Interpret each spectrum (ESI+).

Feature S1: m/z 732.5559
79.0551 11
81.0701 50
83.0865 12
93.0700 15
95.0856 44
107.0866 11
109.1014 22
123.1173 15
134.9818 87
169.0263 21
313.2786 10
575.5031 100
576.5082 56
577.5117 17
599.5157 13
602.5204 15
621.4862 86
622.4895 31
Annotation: Assigned ions: 621.4862 C34H70O7P+, 575.5031 C37H67O4+, 95.0856 C7H11+, 81.0701 C6H9+. Likely formula C40H78NO8P ([M+H]+, ion C40H79NO8P+). Confidence 0.75. Observed at 6.1 min.
Candidates for C40H75O8P [M+NH4]+, with the chance of each: CCCCCC=CCC=CCCCCCCCC(=O)OC(COC(=O)CCCCCCCCCCCCCCC)COP(=O)(O)OCCC (0.10); CCCCCC=CCC=CCCCCCCCCCC(=O)OC(COC(=O)CCCCCCCCCCCCCCC)COP(=O)(O)OC (0.04); CCCCCCCCC=CCCCCCCCC(=O)OCC(COP(=O)(O)OC)OC(=O)CCCCCCCC=CCCCCCCCC (0.04); something else (0.82)

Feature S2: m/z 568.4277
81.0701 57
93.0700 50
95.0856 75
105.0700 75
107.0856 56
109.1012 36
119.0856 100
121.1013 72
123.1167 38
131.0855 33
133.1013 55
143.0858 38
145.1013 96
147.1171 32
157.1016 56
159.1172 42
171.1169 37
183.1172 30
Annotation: Fragments with one fitting formula: 157.1016 C12H13+, 145.1013 C11H13+, 121.1013 C9H13+, 119.0856 C9H11+, 107.0856 C8H11+, 105.0700 C8H9+, 95.0856 C7H11+, 81.0701 C6H9+. Candidate ion formulas, none certain: C36H59NO2P+, score 0.11. Observed at 6.1 min.

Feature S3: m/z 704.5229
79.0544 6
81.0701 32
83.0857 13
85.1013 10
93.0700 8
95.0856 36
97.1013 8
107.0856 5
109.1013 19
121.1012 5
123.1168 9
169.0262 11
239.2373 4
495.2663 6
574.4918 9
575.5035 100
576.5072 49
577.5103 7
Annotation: Fragments: 575.5035 C37H67O4+, 95.0856 C7H11+. Likely formula C38H71O8P ([M+NH4]+, ion C38H75NO8P+). Likely class: Glycerophospholipids. Confidence 0.97. Observed at 6.1 min.
Candidates for C38H71O8P [M+NH4]+, with the chance of each: CCCCCC=CCC=CCCCCCCCC(=O)OC(COC(=O)CCCCCCCCCCCCCCC)COP(=O)(O)OC (0.30); CCCCCC=CCC=CCCCCCCCC(=O)OCC(COP(=O)(O)OC)OC(=O)CCCCCCCCCCCCCCC (in silico) (0.04); something else (0.66)

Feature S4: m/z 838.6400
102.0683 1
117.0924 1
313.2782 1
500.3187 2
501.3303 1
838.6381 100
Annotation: Likely the lipid HexCer 40:1;O4 (C46H89NO10, [M+Na]+). Another ion of the same compound would help confirm this. Confidence 0.77. Observed at 6.1 min.

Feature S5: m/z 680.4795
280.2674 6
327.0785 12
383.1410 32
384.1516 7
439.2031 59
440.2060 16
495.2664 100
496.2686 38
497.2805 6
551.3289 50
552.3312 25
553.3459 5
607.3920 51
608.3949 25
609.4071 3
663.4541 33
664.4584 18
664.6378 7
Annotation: Neutral losses: NH3 to 663.4541. Peaks explained: 607.3920 C38H56O4P+, 551.3289 C34H48O4P+, 495.2664 C30H40O4P+, 439.2031 C26H32O4P+. Likely Tris(2,4-di-tert-butylphenyl)phosphate, CC(C)(C)c1ccc(OP(=O)(Oc2ccc(C(C)(C)C)cc2C(C)(C)C)Oc2ccc(C(C)(C)C)cc2C(C)(C)C)c(C(C)(C)C)c1 (C42H63O4P, [M+NH4]+). Likely class: Organic phosphoric acids and derivatives. Confidence 0.85. Observed at 6.1 min.
Candidates for C42H63O4P [M+NH4]+, with the chance of each: Tris(2,4-di-tert-butylphenyl)phosphate, CC(C)(C)c1ccc(OP(=O)(Oc2ccc(C(C)(C)C)cc2C(C)(C)C)Oc2ccc(C(C)(C)C)cc2C(C)(C)C)c(C(C)(C)C)c1 (0.85); something else (0.15)

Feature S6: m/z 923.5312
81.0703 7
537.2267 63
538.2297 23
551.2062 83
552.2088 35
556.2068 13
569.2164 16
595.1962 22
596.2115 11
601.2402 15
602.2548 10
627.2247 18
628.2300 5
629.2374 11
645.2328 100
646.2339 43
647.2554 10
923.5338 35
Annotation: Tentative composition C55H72N4NaO7+. Another ion of the same compound would help confirm this. Confidence 0.73. Observed at 6.1 min.

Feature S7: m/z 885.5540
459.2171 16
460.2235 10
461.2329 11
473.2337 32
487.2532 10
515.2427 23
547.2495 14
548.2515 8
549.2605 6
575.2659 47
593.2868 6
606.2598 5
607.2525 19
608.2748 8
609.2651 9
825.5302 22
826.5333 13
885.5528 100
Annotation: Neutral losses: C2H4O2 to 825.5302. Likely formula C55H72N4O6 ([M+H]+, ion C55H73N4O6+). Likely class: Tetrapyrroles and derivatives. A better scan would help confirm this. Confidence 0.73. Observed at 6.1 min.
Candidates for C55H72N4O6 [M+H]+, with the chance of each: Pheophytin-b, C=Cc1c(C)c2cc3nc(c4c5[nH]c(cc6nc(cc1[nH]2)C(C=O)=C6CC)c(C)c5C(=O)C4C(=O)OC)C(CCC(=O)OCC=C(C)CCCC(C)CCCC(C)CCCC(C)C)C3C (0.22); C=CC1=C(C)c2cc3[nH]c(c4c5nc(cc6[nH]c(cc1n2)c(C=O)c6CC)C(C)=C5C(=O)C4C(=O)OC)C(CCC(=O)OCC=C(C)CCCC(C)CCCC(C)CCCC(C)C)C3C (0.07); C=CC1=C(CO)c2cc3[nH]c(cc4nc(c5c6[nH]c(cc1n2)c(C)c6C(O)=C5C(=O)OC)C(CCC(=O)OCC=C(C)CCCC(C)CCCC(C)CCCC(C)C)C4C)c(C)c3C=C (0.03); CCC1=C(C)c2cc3[nH]c(cc4nc(c5c6[nH]c(cc1n2)c(C)c6C(=O)C=5C(=O)OC)C(CCC(=O)OCC=C(C)CCCC(C)CCCC(C)CCCC(C)C)=C4C)c(C)c3=C(C)O (0.03); CCC1=C(C)c2cc3[nH]c(cc4nc(c5c6[nH]c(cc1n2)c(C)c6C(O)=C5C(=O)OC)C(CCC(=O)OCC=C(C)CCCC(C)CCCC(C)CCCC(C)C)=C4C)c(C)c3C(C)=O (0.03); something else (0.62)

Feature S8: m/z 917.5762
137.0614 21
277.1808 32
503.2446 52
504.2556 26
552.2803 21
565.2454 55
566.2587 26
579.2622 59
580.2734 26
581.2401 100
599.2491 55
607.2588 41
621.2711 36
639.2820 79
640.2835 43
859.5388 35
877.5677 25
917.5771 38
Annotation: Unknown. Observed at 6.1 min.

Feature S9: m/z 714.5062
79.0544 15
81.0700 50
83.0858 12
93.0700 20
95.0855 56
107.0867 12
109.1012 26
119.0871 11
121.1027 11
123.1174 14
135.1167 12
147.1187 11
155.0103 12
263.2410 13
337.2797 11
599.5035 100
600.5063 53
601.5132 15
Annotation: Main product ions: 123.1174 C9H15+, 109.1012 C8H13+, 95.0855 C7H11+, 93.0700 C7H9+, 81.0700 C6H9+, 79.0544 C6H7+. Tentative composition C39H73NO8P+. Confidence 0.83. Observed at 6.1 min.

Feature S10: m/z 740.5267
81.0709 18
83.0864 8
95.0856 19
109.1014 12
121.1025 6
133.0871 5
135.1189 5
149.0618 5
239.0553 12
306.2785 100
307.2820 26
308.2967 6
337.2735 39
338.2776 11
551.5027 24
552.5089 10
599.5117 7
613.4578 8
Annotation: Likely formula C41H74NO8P ([M+H]+, ion C41H75NO8P+). Likely class: Glycerophospholipids. A better scan would help confirm this. Confidence 0.85. Observed at 6.1 min.

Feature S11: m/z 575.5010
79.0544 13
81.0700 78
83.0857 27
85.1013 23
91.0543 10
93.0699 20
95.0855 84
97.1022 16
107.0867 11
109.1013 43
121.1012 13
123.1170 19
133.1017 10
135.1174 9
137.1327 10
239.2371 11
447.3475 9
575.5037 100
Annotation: Fragments with one fitting formula: 123.1170 C9H15+, 109.1013 C8H13+, 95.0855 C7H11+, 93.0699 C7H9+, 85.1013 C6H13+, 83.0857 C6H11+, 81.0700 C6H9+, 79.0544 C6H7+. Observed at 6.1 min.

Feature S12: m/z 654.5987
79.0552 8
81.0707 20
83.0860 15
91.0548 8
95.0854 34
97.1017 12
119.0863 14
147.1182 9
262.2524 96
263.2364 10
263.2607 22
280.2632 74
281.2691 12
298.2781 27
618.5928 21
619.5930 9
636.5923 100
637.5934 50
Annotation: Fragments with one fitting formula: 119.0863 C9H11+, 97.1017 C7H13+, 95.0854 C7H11+, 91.0548 C7H7+, 83.0860 C6H11+, 81.0707 C6H9+, 79.0552 C6H7+. Observed at 6.2 min.

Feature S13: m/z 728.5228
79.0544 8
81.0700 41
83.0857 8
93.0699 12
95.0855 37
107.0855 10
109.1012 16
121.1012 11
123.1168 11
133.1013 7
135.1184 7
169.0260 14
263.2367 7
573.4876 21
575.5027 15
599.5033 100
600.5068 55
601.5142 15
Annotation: Fragments: 599.5033 C39H67O4+, 81.0700 C6H9+. Likely CCCCCC=CCC=CCCCCCCCC(=O)OCC(COP(=O)(O)OC)OC(=O)CCCCCCCC=CCC=CCCCCC or a close isomer (C40H71O8P, [M+NH4]+). Confidence 0.72. Observed at 6.2 min.
Candidates for C40H71O8P [M+NH4]+, with the chance of each: CCCCCC=CCC=CCCCCCCCC(=O)OCC(COP(=O)(O)OC)OC(=O)CCCCCCCC=CCC=CCCCCC (0.72); CCC=CCC=CCC=CCCCCCCCCCC(=O)OC(COC(=O)CCCCCCCC=CCCCCCC)COP(=O)(O)OC (0.03); something else (0.25)

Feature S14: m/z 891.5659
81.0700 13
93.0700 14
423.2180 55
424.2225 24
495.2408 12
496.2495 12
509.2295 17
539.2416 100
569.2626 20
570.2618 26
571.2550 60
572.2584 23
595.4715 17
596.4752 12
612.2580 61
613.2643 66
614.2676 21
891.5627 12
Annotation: Fragments with one fitting formula: 93.0700 C7H9+, 81.0700 C6H9+. Observed at 6.2 min.

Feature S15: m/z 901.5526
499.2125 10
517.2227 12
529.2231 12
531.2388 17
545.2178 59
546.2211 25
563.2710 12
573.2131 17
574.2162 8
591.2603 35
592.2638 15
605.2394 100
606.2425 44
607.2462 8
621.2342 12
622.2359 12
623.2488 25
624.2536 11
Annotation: Likely formula C55H72N4O7 ([M+H]+, ion C55H73N4O7+). A better scan would help confirm this. Confidence 0.70. Observed at 6.2 min.
Candidates for C55H72N4O7 [M+H]+, with the chance of each: C=Cc1c(C)c2cc3nc(c4c5[nH]c(cc6nc(cc1[nH]2)C(C=O)=C6CC)c(C)c5C(=O)C4(O)C(=O)OC)C(CCC(=O)OCC=C(C)CCCC(C)CCCC(C)CCCC(C)C)C3C (0.22); something else (0.78)

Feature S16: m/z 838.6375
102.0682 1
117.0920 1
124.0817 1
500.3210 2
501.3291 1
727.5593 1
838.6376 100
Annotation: Likely the lipid HexCer 40:1;O4 (C46H89NO10, [M+Na]+). Another ion of the same compound would help confirm this. Confidence 0.77. Observed at 6.2 min.

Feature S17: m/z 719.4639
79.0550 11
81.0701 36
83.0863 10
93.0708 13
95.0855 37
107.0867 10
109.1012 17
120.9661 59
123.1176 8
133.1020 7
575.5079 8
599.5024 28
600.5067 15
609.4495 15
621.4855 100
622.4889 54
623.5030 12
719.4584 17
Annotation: Neutral losses: H3PO4 to 621.4855. Fragments: 621.4855 C39H66NaO4+, 599.5024 C37H68NaO4+, 109.1012 C8H13+, 95.0855 C7H11+, 93.0708 C7H9+, 81.0701 C6H9+. Tentative composition C39H69NaO8P+. Confidence 0.55. Observed at 6.2 min.

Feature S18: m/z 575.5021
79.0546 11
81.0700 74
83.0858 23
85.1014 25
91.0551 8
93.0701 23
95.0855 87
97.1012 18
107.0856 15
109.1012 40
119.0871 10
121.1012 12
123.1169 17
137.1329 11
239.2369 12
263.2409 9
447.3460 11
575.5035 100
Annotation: Candidate ion formulas, none certain: C37H67O4+, score 0.55. If C37H67O4+: fragment formulas: 109.1012 C8H13+, 95.0855 C7H11+, 81.0700 C6H9+. Observed at 6.2 min.

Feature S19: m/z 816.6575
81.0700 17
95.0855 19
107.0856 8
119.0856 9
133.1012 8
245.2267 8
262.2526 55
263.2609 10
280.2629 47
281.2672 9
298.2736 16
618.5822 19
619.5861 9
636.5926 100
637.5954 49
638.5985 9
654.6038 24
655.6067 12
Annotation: Neutral losses: C6H10O5 to 654.6038, C6H12O6 to 636.5926. Fragments: 636.5926 C40H78NO4+, 280.2629 C18H34NO+, 262.2526 C18H32N+. Likely formula C46H89NO10 ([M+H]+, ion C46H90NO10+). Confidence 0.85. Observed at 6.2 min.

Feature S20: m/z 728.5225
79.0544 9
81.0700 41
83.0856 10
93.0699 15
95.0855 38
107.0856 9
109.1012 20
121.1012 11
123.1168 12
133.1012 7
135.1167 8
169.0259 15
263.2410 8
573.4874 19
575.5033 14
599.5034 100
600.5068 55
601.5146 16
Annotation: Fragment formulas: 599.5034 C39H67O4+, 95.0855 C7H11+, 81.0700 C6H9+. Likely CCCCCC=CCC=CCCCCCCCC(=O)OCC(COP(=O)(O)OC)OC(=O)CCCCCCCC=CCC=CCCCCC or a close isomer (C40H71O8P, [M+NH4]+). Confidence 0.72. Observed at 6.3 min.
Candidates for C40H71O8P [M+NH4]+, with the chance of each: CCCCCC=CCC=CCCCCCCCC(=O)OCC(COP(=O)(O)OC)OC(=O)CCCCCCCC=CCC=CCCCCC (0.72); CCC=CCC=CCC=CCCCCCCCCCC(=O)OC(COC(=O)CCCCCCCC=CCCCCCC)COP(=O)(O)OC (0.03); something else (0.25)

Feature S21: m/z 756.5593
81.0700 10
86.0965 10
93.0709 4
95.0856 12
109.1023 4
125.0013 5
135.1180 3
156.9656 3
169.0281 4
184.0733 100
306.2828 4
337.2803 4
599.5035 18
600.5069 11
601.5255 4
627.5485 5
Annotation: Likely formula C42H78NO8P ([M+H]+, ion C42H79NO8P+). A better scan would help confirm this. Confidence 0.77. Observed at 6.3 min.

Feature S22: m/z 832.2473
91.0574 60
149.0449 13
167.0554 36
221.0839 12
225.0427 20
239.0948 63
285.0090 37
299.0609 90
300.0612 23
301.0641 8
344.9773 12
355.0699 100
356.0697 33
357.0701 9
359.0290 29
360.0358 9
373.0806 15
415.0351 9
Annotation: Reads as siloxane background ion. Confidence 0.95. Observed at 6.3 min.

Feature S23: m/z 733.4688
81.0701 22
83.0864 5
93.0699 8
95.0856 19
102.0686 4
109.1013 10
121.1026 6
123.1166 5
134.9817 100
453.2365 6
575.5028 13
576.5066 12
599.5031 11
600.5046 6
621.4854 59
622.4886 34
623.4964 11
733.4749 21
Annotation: Fragments with one fitting formula: 123.1166 C9H15+, 109.1013 C8H13+, 95.0856 C7H11+, 93.0699 C7H9+, 81.0701 C6H9+. Observed at 6.3 min.

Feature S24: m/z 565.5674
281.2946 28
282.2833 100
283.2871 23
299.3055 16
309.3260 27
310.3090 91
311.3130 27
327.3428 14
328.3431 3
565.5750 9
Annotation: Fragment formulas: 310.3090 C20H40NO+, 281.2946 C18H37N2+. Composition C36H73N2O2+; not identified further. Observed at 6.3 min.

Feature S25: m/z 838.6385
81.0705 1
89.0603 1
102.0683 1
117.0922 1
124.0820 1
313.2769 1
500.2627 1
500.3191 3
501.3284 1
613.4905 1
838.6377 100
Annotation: Likely the lipid HexCer 40:1;O4 (C46H89NO10, [M+Na]+). Another ion of the same compound would help confirm this. Confidence 0.75. Observed at 6.3 min.

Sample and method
Organism or sample type: Zea mays with Bacillus subtilis
Mass spectrometer: Q-Exactive
Preparation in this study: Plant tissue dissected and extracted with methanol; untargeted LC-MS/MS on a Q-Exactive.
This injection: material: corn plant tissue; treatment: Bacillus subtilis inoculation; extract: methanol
Dataset: Corn-Bacillus Interaction V
Tags: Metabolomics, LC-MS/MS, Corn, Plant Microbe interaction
